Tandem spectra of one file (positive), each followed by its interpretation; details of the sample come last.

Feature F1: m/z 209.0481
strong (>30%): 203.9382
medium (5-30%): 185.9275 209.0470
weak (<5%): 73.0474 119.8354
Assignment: Likely inorganic or metal-containing ion. This scan alone may not settle the call. (p = 0.78). tR 410 s.

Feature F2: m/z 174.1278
strong (>30%): 174.1276 [precursor]
medium (5-30%): 57.0705 [C4H9+] 89.9643 117.9587 118.0651 [C8H8N+] 132.0807 [C9H10N+] 135.9689 145.0886 [C10H11N+•] 159.1039 [C11H13N+•]
weak (<5%): 72.9378 88.0219 90.9475 107.9498 107.9743 114.0546 114.9106 125.9612 131.0732 144.0803 [C10H10N+] 158.0958
Assignment: [M+H]+ of C12H15N; best candidate, uncertain: 2,2,4-Trimethyl-1,2-dihydroquinoline, CC1=CC(C)(C)Nc2ccccc21. (p = 0.64). tR 411 s.
Candidates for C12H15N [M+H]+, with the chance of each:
- 2,2,4-Trimethyl-1,2-dihydroquinoline, CC1=CC(C)(C)Nc2ccccc21 0.64
- 3-tert-butyl-1H-indole, CC(C)(C)c1c[nH]c2ccccc12 0.06
- 2-tert-butyl-3H-indole, CC(C)(C)C1=Nc2ccccc2C1 0.04
- something else 0.26

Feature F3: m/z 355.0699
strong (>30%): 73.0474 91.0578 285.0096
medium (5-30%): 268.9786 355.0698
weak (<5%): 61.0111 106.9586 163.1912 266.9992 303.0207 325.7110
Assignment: Likely siloxane background ion. (p = 0.95). tR 411 s.

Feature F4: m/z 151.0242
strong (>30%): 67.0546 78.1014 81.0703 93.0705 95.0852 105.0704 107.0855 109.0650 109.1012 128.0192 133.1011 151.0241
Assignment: Ion formula probably C4H7O6+. May be an in-source fragment. Much of the strong signal is not assigned to this ion. tR 413 s.

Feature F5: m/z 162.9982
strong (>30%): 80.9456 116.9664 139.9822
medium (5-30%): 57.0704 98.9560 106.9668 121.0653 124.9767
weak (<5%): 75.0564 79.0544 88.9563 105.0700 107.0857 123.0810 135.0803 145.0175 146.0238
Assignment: Likely inorganic or metal-containing ion. (p = 0.80). tR 412 s.

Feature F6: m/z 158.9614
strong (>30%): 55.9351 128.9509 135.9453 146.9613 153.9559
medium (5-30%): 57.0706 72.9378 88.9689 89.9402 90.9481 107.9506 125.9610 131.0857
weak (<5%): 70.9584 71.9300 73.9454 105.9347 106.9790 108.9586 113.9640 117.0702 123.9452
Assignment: Likely inorganic or metal-containing ion. (p = 0.80). tR 412 s.

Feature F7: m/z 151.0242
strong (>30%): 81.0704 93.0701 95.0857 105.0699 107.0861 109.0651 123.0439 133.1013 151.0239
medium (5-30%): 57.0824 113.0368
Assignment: Ion formula probably C4H7O6+. May be an in-source fragment. Much of the strong signal is not assigned to this ion. tR 408 s.

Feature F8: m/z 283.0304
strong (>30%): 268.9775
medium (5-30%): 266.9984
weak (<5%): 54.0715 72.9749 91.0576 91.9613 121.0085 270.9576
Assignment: Likely inorganic or metal-containing ion. (p = 0.80). tR 409 s.

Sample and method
Instrument: Q Exactive HF
Run type: blank
Method: C18 reverse phase, positive ESI, Q Exactive HF
Project: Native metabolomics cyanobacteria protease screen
